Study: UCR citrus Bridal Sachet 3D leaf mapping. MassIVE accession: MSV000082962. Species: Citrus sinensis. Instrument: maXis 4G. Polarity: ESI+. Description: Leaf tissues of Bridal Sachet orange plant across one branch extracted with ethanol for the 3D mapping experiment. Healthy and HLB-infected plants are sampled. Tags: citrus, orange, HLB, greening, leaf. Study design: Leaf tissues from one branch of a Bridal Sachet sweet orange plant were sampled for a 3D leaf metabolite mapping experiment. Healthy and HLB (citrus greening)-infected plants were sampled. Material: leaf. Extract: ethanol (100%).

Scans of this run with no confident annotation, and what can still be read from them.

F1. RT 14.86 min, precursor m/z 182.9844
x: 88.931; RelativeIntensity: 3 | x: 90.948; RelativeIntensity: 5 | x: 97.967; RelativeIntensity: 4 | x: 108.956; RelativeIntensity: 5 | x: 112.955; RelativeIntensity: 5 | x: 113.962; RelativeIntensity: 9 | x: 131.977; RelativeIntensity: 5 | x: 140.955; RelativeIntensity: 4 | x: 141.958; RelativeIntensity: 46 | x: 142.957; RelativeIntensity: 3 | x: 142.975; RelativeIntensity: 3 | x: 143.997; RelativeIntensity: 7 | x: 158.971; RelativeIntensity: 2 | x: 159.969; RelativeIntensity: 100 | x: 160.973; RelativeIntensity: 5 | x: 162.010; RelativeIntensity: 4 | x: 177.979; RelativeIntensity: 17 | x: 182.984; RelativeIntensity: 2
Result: Likely inorganic or metal-containing ion. Confidence 0.80.

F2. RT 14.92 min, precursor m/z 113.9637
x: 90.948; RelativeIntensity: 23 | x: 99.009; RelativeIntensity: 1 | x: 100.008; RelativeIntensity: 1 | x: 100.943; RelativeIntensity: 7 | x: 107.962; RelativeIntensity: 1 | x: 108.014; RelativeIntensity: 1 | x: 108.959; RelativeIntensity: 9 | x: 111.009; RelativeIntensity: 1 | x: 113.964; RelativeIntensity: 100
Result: Likely inorganic or metal-containing ion. Confidence 0.80.

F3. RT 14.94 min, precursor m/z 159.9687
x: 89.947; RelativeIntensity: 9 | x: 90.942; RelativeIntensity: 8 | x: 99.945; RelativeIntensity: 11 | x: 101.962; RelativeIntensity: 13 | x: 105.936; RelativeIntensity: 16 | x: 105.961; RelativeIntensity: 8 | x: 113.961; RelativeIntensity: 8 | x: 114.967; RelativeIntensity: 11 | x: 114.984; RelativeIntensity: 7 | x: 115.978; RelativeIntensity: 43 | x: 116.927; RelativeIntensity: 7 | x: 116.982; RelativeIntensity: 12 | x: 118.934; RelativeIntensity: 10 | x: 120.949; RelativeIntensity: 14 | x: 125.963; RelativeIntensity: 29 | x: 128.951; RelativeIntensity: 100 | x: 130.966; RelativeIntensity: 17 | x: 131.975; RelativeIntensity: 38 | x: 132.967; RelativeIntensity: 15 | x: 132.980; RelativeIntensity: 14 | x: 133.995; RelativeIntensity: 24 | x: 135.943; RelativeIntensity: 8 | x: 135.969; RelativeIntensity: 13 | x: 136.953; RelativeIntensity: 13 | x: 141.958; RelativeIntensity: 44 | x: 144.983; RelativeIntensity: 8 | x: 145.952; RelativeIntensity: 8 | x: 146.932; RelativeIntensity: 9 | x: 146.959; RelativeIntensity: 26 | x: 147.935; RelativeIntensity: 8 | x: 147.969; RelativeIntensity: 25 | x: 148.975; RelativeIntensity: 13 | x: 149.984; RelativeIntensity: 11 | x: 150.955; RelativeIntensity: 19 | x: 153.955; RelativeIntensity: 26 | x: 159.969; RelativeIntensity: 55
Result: Likely inorganic or metal-containing ion. Confidence 0.80.

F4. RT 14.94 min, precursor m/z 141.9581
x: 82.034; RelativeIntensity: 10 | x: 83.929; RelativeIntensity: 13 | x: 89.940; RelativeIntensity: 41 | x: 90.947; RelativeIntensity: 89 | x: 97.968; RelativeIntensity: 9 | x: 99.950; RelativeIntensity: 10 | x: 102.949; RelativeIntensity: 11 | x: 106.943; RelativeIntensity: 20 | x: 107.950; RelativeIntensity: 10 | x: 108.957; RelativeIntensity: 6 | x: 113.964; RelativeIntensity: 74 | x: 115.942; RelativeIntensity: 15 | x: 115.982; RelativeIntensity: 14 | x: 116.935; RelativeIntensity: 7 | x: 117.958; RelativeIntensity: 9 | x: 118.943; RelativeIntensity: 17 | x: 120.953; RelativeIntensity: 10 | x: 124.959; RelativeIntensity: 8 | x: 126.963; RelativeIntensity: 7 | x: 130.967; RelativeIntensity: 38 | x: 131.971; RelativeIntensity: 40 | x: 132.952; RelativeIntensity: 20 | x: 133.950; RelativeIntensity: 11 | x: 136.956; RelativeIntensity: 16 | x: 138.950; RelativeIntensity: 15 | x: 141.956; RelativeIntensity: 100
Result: Likely inorganic or metal-containing ion. Confidence 0.80.

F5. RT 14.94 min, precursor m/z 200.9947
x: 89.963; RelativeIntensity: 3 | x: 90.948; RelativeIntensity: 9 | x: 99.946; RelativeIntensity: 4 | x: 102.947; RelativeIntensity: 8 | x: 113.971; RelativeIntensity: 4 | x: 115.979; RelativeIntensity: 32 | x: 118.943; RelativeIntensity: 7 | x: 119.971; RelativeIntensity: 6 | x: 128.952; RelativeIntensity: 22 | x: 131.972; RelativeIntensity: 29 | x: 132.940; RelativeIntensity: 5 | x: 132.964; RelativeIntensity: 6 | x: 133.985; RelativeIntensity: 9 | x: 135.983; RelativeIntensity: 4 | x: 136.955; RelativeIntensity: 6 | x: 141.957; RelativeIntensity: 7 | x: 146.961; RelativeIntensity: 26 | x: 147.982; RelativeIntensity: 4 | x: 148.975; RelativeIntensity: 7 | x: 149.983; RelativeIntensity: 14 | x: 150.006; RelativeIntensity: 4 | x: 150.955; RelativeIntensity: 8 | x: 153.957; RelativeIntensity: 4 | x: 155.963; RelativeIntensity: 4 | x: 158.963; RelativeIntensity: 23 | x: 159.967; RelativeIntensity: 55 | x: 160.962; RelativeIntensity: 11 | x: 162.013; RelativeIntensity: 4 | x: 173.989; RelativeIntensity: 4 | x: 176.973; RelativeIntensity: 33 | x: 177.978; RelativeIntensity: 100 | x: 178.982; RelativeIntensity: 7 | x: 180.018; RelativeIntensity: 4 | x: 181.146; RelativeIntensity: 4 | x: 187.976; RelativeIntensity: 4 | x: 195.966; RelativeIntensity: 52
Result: Likely inorganic or metal-containing ion. Confidence 0.80.

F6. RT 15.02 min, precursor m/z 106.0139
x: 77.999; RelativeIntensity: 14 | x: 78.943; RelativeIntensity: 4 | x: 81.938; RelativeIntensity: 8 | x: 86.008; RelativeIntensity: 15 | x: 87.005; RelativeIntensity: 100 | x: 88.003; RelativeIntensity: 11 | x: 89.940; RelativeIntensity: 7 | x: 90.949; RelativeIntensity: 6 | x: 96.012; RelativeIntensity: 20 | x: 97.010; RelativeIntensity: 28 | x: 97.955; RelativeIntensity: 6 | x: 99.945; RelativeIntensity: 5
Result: Precursor loses H2O to 88.003, HF to 86.008. Formula: undetermined. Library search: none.
